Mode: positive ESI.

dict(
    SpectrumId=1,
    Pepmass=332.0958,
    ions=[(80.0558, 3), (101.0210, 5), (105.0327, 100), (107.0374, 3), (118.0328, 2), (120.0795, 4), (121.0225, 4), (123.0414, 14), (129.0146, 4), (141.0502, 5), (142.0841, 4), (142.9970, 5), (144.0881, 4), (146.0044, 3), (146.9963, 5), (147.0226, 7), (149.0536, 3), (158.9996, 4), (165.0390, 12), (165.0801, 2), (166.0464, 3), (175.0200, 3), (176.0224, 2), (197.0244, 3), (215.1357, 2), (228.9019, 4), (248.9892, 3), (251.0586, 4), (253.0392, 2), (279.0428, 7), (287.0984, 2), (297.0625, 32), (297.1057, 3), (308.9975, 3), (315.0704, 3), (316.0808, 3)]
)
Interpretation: Tentatively 2-benzoyloxy-3,4,5-trihydroxyhexanedioic acid, O=C(OC(C(=O)O)C(O)C(O)C(O)C(=O)O)c1ccccc1 (C13H14O9, [M+NH4]+). This scan alone may not settle the call. RT = 1.1 min.
Candidates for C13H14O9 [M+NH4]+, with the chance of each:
  0.52 2-benzoyloxy-3,4,5-trihydroxyhexanedioic acid, O=C(OC(C(=O)O)C(O)C(O)C(O)C(=O)O)c1ccccc1
  0.48 not listed
Fragment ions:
  105.0327 C7H5O+
  142.9970 C5H3O5+ (C8H15NO4 lost)
  165.0390 C5H9O6+ (C8H9NO3 lost)

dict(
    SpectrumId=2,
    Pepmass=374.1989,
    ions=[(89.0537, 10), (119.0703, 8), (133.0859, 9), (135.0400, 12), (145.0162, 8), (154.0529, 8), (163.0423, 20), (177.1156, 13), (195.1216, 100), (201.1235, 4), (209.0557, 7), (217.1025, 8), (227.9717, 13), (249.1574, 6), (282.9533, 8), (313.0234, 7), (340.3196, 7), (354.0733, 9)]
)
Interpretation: Tentatively OCCOCCOCCOCCOC1OC(CO)C(O)C(O)C1O or a related isomer (C14H28O10, [M+NH4]+). This scan alone may not settle the call. RT = 1.2 min.
Candidates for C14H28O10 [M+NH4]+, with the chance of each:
  0.52 OCCOCCOCCOCCOC1OC(CO)C(O)C(O)C1O
  0.48 not listed
Fragment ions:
  119.0703 C5H11O3+
  133.0859 C6H13O3+
  195.1216 C8H19O5+ (C6H13NO5 lost)

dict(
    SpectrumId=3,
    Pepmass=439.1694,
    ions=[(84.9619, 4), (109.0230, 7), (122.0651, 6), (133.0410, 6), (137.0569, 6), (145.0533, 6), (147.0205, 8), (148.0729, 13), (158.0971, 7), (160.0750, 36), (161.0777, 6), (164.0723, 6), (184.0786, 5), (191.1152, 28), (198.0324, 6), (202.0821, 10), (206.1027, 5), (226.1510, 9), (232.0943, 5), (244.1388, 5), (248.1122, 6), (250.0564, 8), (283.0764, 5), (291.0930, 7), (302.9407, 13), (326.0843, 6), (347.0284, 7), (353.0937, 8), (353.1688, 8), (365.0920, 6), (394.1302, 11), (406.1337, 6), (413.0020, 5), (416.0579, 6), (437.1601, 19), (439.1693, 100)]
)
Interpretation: Ion C20H27N2O9+, likely [M+H]+ of C20H26N2O9; structure open. This scan alone may not settle the call. RT = 1.3 min.
Candidates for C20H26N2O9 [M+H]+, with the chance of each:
  0.16 CNCCc1c[nH]c2ccc(OC3OC(COC(=O)CC(=O)O)C(O)C(O)C3O)cc12 (in silico)
  0.84 not listed
Fragment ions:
  158.0971 C11H12N+
  160.0750 C10H10NO+
  206.1027 C8H16NO5+
  232.0943 C13H14NO3+
  248.1122 C10H18NO6+ (C10H9NO3 lost)
  250.0564 C8H12NO8+ (C12H15NO lost)
  283.0764 C8H15N2O9+ (C12H12 lost)
  326.0843 C14H16NO8+ (C6H11NO lost)
  353.0937 C15H17N2O8+ (C5H10O lost)
  353.1688 C17H25N2O6+ (C3H2O3 lost)
  439.1693 precursor

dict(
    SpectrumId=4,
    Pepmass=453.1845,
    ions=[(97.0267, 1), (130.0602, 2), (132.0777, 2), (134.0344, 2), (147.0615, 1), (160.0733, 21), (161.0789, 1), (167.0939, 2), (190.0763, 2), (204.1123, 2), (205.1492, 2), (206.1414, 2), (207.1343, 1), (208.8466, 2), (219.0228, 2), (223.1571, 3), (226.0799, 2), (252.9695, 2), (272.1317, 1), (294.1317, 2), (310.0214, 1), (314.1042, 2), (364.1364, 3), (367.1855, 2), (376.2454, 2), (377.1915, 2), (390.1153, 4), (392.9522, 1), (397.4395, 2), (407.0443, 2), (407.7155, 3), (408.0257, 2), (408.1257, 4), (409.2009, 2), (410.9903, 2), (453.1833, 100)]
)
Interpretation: Ion C21H29N2O9+, likely [M+H]+ of C21H28N2O9; structure open. This scan alone may not settle the call. RT = 1.3 min.
Candidates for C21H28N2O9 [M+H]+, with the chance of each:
  0.10 CN(C)CCc1c[nH]c2ccc(OC3OC(COC(=O)CC(=O)O)C(O)C(O)C3O)cc12 (in silico)
  0.05 CN(C)CCc1c[nH]c2cccc(OC3OC(COC(=O)CC(=O)O)C(O)C(O)C3O)c12 (in silico)
  0.85 not listed
Fragment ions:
  97.0267 C5H5O2+
  207.1343 C8H19N2O4+
  272.1317 C9H22NO8+ (C12H7NO lost)
  294.1317 C15H20NO5+ (C6H9NO4 lost)
  364.1364 C18H22NO7+ (C3H7NO2 lost)
  367.1855 C18H27N2O6+ (C3H2O3 lost)
  390.1153 C19H20NO8+ (C2H9NO lost)
  408.1257 C19H22NO9+ (C2H7N lost)
  453.1833 precursor

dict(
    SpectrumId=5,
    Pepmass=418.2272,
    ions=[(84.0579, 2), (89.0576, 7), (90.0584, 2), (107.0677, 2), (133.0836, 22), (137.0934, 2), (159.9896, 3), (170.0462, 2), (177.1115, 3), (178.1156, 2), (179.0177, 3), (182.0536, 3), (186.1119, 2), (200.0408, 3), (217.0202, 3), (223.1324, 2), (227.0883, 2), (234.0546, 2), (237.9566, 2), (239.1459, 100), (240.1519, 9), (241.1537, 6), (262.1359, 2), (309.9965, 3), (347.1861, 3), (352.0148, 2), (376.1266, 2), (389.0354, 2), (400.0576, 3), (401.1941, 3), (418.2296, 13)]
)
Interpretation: Ion C16H36NO11+, likely [M+NH4]+ of C16H32O11; structure open. Likely class: Organooxygen compounds. This scan alone may not settle the call. RT = 1.3 min.
Candidates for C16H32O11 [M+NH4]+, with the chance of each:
  0.18 OCCOCCOCCOCCOCCOC1OC(CO)C(O)C(O)C1O (in silico)
  0.82 not listed
Fragment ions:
  239.1459 C10H23O6+ (C6H13NO5 lost)
  418.2296 precursor

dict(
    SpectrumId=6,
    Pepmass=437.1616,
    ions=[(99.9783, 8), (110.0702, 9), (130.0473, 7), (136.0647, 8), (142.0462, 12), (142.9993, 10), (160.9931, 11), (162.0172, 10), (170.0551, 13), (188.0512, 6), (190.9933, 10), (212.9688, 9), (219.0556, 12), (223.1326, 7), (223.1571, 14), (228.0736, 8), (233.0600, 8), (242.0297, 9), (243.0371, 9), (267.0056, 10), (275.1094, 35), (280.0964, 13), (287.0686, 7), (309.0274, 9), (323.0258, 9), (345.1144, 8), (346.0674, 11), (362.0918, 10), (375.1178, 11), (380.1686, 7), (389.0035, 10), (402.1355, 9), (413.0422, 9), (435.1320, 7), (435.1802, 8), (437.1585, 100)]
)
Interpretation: Ion formula C16H30NaO12+; adduct and structure open. Another ion of the same compound would help confirm this. RT = 1.4 min

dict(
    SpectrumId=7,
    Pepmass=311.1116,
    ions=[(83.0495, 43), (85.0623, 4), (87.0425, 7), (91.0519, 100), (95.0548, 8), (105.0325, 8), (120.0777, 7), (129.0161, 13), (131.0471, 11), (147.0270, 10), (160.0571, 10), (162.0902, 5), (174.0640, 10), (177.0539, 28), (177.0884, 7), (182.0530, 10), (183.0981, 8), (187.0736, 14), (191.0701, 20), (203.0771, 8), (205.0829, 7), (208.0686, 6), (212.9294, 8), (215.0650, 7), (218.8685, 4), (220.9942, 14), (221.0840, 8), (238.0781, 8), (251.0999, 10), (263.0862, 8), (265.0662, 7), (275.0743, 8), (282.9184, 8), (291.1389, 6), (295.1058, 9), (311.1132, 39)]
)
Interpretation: Precursor loses C6H12O6 to 131.0471. Low-mass fragments fit 87.0425 C4H7O2+. RT = 1.4 min

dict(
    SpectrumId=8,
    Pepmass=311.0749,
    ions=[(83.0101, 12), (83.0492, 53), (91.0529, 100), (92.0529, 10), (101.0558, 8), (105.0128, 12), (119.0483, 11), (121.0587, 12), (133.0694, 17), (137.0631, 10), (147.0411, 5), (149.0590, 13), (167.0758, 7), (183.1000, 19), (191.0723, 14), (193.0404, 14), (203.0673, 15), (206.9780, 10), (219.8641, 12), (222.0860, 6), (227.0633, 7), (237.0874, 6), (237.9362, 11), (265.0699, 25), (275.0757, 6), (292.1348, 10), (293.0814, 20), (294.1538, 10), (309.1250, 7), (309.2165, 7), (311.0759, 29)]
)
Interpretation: Tentative composition C14H15O8+. This scan alone may not settle the call. RT = 1.4 min.
Fragment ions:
  83.0492 C5H7O+
  91.0529 C7H7+
  119.0483 C8H7O+ (C6H8O7 lost)
  149.0590 C9H9O2+ (C5H6O6 lost)
  265.0699 C13H13O6+ (CH2O2 lost)
  311.0759 precursor

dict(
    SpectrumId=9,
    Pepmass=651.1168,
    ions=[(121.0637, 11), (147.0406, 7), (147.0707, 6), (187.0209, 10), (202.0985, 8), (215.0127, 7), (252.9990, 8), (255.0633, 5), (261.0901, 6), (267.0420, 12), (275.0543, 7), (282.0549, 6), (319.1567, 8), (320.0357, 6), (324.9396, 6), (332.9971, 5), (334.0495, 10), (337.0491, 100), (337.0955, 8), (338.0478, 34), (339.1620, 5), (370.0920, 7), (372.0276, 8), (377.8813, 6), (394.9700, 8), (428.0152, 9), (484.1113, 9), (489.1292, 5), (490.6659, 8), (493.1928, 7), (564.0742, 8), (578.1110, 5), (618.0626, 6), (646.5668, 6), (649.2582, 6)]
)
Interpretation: Tentative composition C26H28NaO18+. This scan alone may not settle the call. RT = 1.4 min.
Fragment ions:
  121.0637 C8H9O+
  147.0406 C7H8NaO2+
  187.0209 C5H8NaO6+

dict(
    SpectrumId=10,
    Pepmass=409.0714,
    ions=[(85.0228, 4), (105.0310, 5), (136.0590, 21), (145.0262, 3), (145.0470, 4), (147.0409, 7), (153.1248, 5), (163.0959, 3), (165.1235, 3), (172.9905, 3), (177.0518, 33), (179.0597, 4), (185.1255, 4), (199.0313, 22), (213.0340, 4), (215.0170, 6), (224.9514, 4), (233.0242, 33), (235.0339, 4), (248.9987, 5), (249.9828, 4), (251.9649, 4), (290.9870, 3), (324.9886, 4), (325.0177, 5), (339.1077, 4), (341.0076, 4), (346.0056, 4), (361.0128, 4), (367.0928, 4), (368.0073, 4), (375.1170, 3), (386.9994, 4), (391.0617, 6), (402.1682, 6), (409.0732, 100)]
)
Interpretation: Likely O-Feruloylgalactaric acid, COc1cc(C=CC(=O)OC(C(=O)O)C(O)C(O)C(O)C(=O)O)ccc1O (C16H18O11, [M+Na]+). Likely class: Organooxygen compounds. This scan alone may not settle the call. RT = 1.4 min.
Candidates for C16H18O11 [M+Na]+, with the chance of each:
  0.80 O-Feruloylgalactaric acid, COc1cc(C=CC(=O)OC(C(=O)O)C(O)C(O)C(O)C(=O)O)ccc1O
  0.20 not listed
Fragment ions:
  105.0310 C5H6NaO+
  145.0262 C7H6NaO2+
  145.0470 C4H10NaO4+
  147.0409 C7H8NaO2+
  172.9905 C2H5O9+
  177.0518 C8H10NaO3+
  224.9514 C4HO11+ (C12H17Na lost)
  248.9987 C9H6NaO7+ (C7H12O4 lost)
  341.0076 C11H10NaO11+ (C5H8 lost)
  391.0617 C16H16NaO10+ (H2O lost)
  409.0732 precursor

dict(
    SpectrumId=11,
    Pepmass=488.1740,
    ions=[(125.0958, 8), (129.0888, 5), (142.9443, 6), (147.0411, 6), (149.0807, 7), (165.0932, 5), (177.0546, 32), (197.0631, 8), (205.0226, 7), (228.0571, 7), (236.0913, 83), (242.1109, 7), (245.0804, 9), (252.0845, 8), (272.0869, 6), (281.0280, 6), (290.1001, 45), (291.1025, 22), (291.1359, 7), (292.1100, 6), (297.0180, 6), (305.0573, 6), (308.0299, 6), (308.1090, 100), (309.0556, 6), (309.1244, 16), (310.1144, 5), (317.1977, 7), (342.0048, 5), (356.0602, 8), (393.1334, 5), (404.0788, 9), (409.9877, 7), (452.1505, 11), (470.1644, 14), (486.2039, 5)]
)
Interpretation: Tentative composition C21H30NO12+. This scan alone may not settle the call. RT = 1.4 min.
Fragment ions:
  125.0958 C8H13O+
  149.0807 C6H13O4+
  177.0546 C10H9O3+
  197.0631 C6H13O7+
  236.0913 C12H14NO4+
  245.0804 C14H13O4+
  252.0845 C12H14NO5+
  281.0280 C12H9O8+
  290.1001 C15H16NO5+ (C6H14O7 lost)
  291.1359 C20H19O2+ (CH11NO10 lost)
  356.0602 C14H14NO10+ (C7H16O2 lost)
  404.0788 C15H18NO12+ (C6H12 lost)
  452.1505 C21H26NO10+ (2 H2O lost)
  470.1644 C21H28NO11+ (H2O lost)

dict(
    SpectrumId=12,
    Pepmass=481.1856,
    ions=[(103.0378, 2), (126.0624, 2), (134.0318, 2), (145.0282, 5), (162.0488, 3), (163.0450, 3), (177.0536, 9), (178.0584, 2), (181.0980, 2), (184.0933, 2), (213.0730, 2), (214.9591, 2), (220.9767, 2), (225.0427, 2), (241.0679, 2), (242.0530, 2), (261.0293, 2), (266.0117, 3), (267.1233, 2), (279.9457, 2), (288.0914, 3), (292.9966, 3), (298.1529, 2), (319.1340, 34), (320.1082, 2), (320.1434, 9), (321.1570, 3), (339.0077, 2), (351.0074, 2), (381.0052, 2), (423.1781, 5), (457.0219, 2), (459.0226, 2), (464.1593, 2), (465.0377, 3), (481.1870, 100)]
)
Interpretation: Tentative composition C18H34NaO13+. Another ion of the same compound would help confirm this. RT = 1.4 min.
Fragment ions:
  103.0378 C4H7O3+
  145.0282 C9H5O2+
  177.0536 C10H9O3+
  220.9767 C2H5O12+
  319.1340 C12H24NaO8+ (C6H10O5 lost)
  423.1781 C16H32NaO11+ (C2H2O2 lost)
  481.1870 precursor

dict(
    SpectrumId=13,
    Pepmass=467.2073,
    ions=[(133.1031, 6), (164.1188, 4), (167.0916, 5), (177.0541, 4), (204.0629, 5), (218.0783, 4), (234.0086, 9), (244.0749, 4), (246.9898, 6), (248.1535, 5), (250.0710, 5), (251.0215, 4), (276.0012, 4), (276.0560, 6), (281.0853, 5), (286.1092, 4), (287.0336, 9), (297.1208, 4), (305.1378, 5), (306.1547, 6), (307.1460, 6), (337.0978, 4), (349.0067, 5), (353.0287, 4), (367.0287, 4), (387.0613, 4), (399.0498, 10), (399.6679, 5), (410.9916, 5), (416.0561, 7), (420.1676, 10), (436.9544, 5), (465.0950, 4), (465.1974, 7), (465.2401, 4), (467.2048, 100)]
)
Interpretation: Ion formula C18H36NaO12+; adduct and structure open. Another ion of the same compound would help confirm this. RT = 1.5 min

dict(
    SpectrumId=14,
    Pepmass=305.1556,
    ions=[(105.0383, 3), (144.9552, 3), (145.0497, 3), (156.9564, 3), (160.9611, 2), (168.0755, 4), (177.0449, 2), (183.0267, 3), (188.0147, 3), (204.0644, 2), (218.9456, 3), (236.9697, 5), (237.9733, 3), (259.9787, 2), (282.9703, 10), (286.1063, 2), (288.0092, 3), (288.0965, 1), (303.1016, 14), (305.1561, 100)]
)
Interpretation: Ion formula C12H26NaO7+; adduct and structure open. Another ion of the same compound would help confirm this. RT = 1.5 min

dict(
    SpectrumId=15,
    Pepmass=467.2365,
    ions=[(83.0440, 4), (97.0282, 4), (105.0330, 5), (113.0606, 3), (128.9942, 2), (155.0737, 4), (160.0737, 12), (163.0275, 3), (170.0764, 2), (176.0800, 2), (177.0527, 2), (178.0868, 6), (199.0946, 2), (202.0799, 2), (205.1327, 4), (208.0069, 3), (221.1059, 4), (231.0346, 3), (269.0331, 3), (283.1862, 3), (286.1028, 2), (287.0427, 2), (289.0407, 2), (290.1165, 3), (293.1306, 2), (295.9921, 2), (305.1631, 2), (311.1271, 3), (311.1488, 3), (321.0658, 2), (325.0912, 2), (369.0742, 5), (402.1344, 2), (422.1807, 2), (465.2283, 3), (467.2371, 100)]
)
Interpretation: Precursor loses C2H7N to 422.1807. Low-mass fragments fit 113.0606 C6H9O2+. RT = 1.5 min

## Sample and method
Source: Citrus sinensis
MS platform: maXis 4G
Sample metadata: material: leaf; extract: ethanol (100%)
Dataset: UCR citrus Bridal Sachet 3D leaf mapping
